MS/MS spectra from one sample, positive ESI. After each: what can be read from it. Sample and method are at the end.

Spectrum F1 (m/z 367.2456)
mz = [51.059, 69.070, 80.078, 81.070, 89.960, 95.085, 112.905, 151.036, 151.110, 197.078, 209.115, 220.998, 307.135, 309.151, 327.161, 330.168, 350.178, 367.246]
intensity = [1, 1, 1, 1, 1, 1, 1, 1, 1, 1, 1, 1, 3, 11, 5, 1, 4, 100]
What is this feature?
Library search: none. No formula scored well. Fragments with one fitting formula: 95.085 C7H11+, 81.070 C6H9+, 69.070 C5H9+. Observed at 6.2 min.

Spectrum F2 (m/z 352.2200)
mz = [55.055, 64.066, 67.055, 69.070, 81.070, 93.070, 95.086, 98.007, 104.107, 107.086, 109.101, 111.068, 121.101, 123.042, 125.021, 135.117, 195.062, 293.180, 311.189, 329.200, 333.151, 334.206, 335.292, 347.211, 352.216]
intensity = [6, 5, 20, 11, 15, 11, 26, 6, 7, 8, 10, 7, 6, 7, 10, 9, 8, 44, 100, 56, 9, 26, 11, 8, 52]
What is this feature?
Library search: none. No formula scored well. Fragments with one fitting formula: 135.117 C10H15+, 121.101 C9H13+, 109.101 C8H13+, 107.086 C8H11+, 104.107 C5H14NO+, 95.086 C7H11+, 93.070 C7H9+, 81.070 C6H9+, 69.070 C5H9+, 67.055 C5H7+, 55.055 C4H7+. Observed at 6.2 min.

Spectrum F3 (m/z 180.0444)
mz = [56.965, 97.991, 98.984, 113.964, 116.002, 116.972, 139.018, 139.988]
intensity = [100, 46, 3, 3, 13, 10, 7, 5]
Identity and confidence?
Reads as calcium adduct ion (CaC6H10N3O+). Confidence 0.94. Observed at 6.2 min.

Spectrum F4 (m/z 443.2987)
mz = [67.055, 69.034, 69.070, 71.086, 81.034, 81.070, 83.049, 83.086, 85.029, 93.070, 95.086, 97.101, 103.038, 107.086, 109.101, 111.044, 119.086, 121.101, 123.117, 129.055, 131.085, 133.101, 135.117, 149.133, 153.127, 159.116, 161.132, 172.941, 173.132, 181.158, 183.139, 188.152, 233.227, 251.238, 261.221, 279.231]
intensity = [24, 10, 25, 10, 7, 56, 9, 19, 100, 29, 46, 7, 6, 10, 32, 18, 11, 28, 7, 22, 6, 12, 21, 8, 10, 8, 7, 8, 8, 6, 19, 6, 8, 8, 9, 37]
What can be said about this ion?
Tentative composition C24H43O7+. Confidence 0.74. Observed at 6.2 min.
Assigned peaks: 67.055 = C5H7+ | 69.034 = C4H5O+ | 69.070 = C5H9+ | 71.086 = C5H11+ | 81.034 = C5H5O+ | 81.070 = C6H9+ | 83.049 = C5H7O+ | 83.086 = C6H11+ | 85.029 = C4H5O2+ | 93.070 = C7H9+ | 95.086 = C7H11+ | 97.101 = C7H13+ | 103.038 = C4H7O3+ | 107.086 = C8H11+ | 109.101 = C8H13+ | 111.044 = C6H7O2+ | 119.086 = C9H11+ | 121.101 = C9H13+ | 123.117 = C9H15+ | 129.055 = C6H9O3+ | 131.085 = C10H11+ | 133.101 = C10H13+ | 135.117 = C10H15+ | 149.133 = C11H17+ | 153.127 = C10H17O+ | 159.116 = C12H15+ | 161.132 = C12H17+ | 173.132 = C13H17+ | 181.158 = C12H21O+ | 183.139 = C11H19O2+ | 233.227 = C17H29+ | 251.238 = C17H31O+ | 261.221 = C18H29O+ | 279.231 = C18H31O2+

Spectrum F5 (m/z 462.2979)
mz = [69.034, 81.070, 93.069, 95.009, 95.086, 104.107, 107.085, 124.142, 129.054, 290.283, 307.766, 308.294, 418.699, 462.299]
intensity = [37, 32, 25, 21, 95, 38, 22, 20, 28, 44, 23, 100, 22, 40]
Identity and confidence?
Tentative composition C23H45NO6P+. A better scan would help confirm this. Confidence 0.86. Observed at 6.2 min.
Assigned peaks: 69.034 = C4H5O+ | 81.070 = C6H9+ | 93.069 = C7H9+ | 95.086 = C7H11+ | 104.107 = C5H14NO+ | 107.085 = C8H11+ | 129.054 = C6H9O3+ | 308.294 = C20H38NO+ | 462.299 = C23H45NO6P+ (precursor)

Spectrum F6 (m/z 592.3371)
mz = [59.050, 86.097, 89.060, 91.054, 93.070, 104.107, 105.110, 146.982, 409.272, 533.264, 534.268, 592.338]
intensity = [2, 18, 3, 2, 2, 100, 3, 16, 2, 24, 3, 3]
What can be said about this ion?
Tentatively the lipid LPC 22:5 (C30H52NO7P, [M+Na]+). Confidence 0.57. Observed at 6.2 min.
Assigned peaks: 86.097 = C5H12N+ | 104.107 = C5H14NO+ | 146.982 = C2H5NaO4P+ | 533.264 = C27H43NaO7P+ loss of C3H9N | 592.338 = C30H52NNaO7P+ (precursor)

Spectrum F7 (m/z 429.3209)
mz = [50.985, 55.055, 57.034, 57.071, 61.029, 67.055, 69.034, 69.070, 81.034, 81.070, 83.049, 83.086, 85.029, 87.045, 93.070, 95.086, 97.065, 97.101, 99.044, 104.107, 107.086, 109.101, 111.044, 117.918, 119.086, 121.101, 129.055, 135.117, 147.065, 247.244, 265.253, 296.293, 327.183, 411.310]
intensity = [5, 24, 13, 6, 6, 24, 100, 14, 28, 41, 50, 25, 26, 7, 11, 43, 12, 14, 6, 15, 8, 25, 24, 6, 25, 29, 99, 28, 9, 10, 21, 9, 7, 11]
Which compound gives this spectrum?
Tentatively Sorbitan monooleate, CCCCCCCCC=CCCCCCCCC(=O)OCC(O)C1OCC(O)C1O or a related isomer (C24H44O6, [M+H]+). Likely class: Fatty Acyls. Confidence 0.52. Observed at 6.2 min.
Ranked candidates for C24H44O6 [M+H]+: Sorbitan monooleate, CCCCCCCCC=CCCCCCCCC(=O)OCC(O)C1OCC(O)C1O, p=38% | CCCCCCCCC=CCCCCCCCC(=O)OC(CO)C1OCC(O)C1O, p=5% | not listed, p=57%
Assigned peaks: 55.055 = C4H7+ | 57.034 = C3H5O+ | 57.071 = C4H9+ | 61.029 = C2H5O2+ | 67.055 = C5H7+ | 69.034 = C4H5O+ | 69.070 = C5H9+ | 81.034 = C5H5O+ | 81.070 = C6H9+ | 83.049 = C5H7O+ | 83.086 = C6H11+ | 85.029 = C4H5O2+ | 87.045 = C4H7O2+ | 93.070 = C7H9+ | 95.086 = C7H11+ | 97.065 = C6H9O+ | 97.101 = C7H13+ | 99.044 = C5H7O2+ | 107.086 = C8H11+ | 109.101 = C8H13+ | 111.044 = C6H7O2+ | 119.086 = C9H11+ | 121.101 = C9H13+ | 129.055 = C6H9O3+ | 135.117 = C10H15+ | 147.065 = C6H11O4+ | 265.253 = C18H33O+ | 411.310 = C24H43O5+ loss of H2O

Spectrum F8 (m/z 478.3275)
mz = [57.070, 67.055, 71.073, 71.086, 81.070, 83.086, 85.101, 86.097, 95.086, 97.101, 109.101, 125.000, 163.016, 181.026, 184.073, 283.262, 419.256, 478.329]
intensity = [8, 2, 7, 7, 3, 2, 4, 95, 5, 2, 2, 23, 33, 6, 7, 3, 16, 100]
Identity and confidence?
Probably LPC 16:0, C24H50NO7P, as [M+H-H2O]+. Confidence 0.82. Observed at 6.2 min.
Assigned peaks: 57.070 = C4H9+ | 71.086 = C5H11+ | 86.097 = C5H12N+ | 95.086 = C7H11+ | 125.000 = C2H6O4P+ | 163.016 = C5H8O4P+ | 181.026 = C5H10O5P+ | 184.073 = C5H15NO4P+ | 419.256 = C21H40O6P+ loss of C3H9N | 478.329 = C24H49NO6P+ (precursor)

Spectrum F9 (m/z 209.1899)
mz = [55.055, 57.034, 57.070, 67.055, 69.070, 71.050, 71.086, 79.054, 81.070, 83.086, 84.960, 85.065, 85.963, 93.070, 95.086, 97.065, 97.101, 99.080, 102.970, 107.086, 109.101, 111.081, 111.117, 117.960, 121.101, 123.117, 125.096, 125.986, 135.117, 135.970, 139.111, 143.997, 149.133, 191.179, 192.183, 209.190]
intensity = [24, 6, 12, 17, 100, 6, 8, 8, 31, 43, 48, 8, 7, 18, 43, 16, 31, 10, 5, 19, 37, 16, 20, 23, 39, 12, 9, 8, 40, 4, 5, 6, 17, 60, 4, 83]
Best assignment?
Likely formula C14H26O2 ([M+H-H2O]+, ion C14H25O+). Confidence 0.88. Observed at 6.3 min.
Assigned peaks: 55.055 = C4H7+ | 57.034 = C3H5O+ | 57.070 = C4H9+ | 67.055 = C5H7+ | 69.070 = C5H9+ | 71.050 = C4H7O+ | 71.086 = C5H11+ | 79.054 = C6H7+ | 81.070 = C6H9+ | 83.086 = C6H11+ | 85.065 = C5H9O+ | 93.070 = C7H9+ | 95.086 = C7H11+ | 97.065 = C6H9O+ | 97.101 = C7H13+ | 99.080 = C6H11O+ | 107.086 = C8H11+ | 109.101 = C8H13+ | 111.081 = C7H11O+ loss of C7H14 | 111.117 = C8H15+ loss of C6H10O | 121.101 = C9H13+ loss of C5H12O | 123.117 = C9H15+ loss of C5H10O | 125.096 = C8H13O+ loss of C6H12 | 135.117 = C10H15+ loss of C4H10O | 139.111 = C9H15O+ loss of C5H10 | 149.133 = C11H17+ loss of C3H8O | 191.179 = C14H23+ loss of H2O | 209.190 = C14H25O+ (precursor)

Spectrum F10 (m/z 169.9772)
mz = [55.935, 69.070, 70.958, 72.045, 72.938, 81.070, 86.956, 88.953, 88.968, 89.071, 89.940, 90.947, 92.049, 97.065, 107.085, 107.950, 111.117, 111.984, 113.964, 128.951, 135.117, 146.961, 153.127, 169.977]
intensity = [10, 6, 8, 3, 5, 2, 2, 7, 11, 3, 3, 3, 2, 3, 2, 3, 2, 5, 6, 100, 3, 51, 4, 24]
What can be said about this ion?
Likely inorganic or metal-containing ion. Confidence 0.80. Observed at 6.3 min.

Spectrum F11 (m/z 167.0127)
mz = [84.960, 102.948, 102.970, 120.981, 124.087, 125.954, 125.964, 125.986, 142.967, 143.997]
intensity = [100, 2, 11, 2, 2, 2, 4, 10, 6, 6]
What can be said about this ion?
Likely inorganic or metal-containing ion. Confidence 0.80. Observed at 6.3 min.

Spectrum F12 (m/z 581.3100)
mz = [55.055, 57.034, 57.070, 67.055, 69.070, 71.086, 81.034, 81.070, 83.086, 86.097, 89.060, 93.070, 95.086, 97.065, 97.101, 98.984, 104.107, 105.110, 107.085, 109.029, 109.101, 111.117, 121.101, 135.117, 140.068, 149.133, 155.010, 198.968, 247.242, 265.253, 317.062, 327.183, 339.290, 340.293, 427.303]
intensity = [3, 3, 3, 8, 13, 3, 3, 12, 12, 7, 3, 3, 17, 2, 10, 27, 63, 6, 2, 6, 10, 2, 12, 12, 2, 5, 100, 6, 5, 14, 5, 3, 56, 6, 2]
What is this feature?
Tentatively the lipid LPI 18:1 (C27H51O12P, [M+H-H2O]+). Confidence 0.53. Observed at 6.3 min.
Assigned peaks: 67.055 = C5H7+ | 69.070 = C5H9+ | 81.070 = C6H9+ | 83.086 = C6H11+ | 95.086 = C7H11+ | 97.101 = C7H13+ | 98.984 = H4O4P+ | 109.029 = C6H5O2+ | 109.101 = C8H13+ | 121.101 = C9H13+ | 135.117 = C10H15+ | 149.133 = C11H17+ | 155.010 = C3H8O5P+ | 247.242 = C18H31+ | 265.253 = C18H33O+ | 317.062 = C9H18O10P+ | 339.290 = C21H39O3+

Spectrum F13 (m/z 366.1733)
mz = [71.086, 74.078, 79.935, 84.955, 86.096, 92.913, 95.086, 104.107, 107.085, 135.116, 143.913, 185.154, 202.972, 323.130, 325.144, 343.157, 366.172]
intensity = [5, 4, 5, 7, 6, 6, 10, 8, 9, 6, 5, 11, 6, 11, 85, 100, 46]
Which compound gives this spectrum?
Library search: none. No formula scored well. Fragments with one fitting formula: 135.116 C10H15+, 107.085 C8H11+, 104.107 C5H14NO+, 95.086 C7H11+, 86.096 C5H12N+, 71.086 C5H11+. Observed at 6.3 min.

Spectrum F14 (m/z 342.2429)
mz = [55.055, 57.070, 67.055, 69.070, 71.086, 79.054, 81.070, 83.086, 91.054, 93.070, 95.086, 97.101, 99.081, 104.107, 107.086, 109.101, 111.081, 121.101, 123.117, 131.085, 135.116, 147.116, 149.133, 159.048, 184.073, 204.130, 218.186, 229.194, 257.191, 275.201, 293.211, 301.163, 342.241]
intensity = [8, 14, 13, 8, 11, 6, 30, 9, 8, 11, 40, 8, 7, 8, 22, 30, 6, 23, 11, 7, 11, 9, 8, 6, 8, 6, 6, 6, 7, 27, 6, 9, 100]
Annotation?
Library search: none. Tentative formulas, best first: C22H32NO2+ (88% of fragment height). Assuming C22H32NO2+: fragments: 275.201 C18H27O2+, 257.191 C18H25O+, 149.133 C11H17+, 147.116 C11H15+, 135.116 C10H15+, 131.085 C10H11+, 123.117 C9H15+, 121.101 C9H13+, 111.081 C7H11O+, 109.101 C8H13+, 107.086 C8H11+, 104.107 C5H14NO+, 99.081 C6H11O+, 97.101 C7H13+, 95.086 C7H11+, 93.070 C7H9+, 91.054 C7H7+, 83.086 C6H11+, 81.070 C6H9+, 79.054 C6H7+, 71.086 C5H11+, 69.070 C5H9+, 67.055 C5H7+, 57.070 C4H9+, 55.055 C4H7+. Observed at 6.3 min.

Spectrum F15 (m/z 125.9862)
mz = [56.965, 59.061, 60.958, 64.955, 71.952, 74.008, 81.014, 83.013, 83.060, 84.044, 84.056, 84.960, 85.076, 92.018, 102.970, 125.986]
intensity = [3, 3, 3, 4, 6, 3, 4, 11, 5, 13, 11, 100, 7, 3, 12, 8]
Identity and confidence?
Likely inorganic or metal-containing ion. Confidence 0.80. Observed at 6.3 min.

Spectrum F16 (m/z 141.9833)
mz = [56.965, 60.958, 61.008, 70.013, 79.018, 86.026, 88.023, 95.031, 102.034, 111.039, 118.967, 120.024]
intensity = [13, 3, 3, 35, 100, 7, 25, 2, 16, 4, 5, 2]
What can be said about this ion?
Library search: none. No formula scored well. Fragments with one fitting formula: 79.018 C5H3O+. Observed at 6.3 min.

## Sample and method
Species: Mus musculus
Acquired on: Q Exactive
Run details: treatment: sleep deprivation; extract: methanol-water (4:1); material: serum; method: C18 reverse phase, positive mode, Q Exactive; strain: C57BL/6N
Title: ONR Primary - plasma
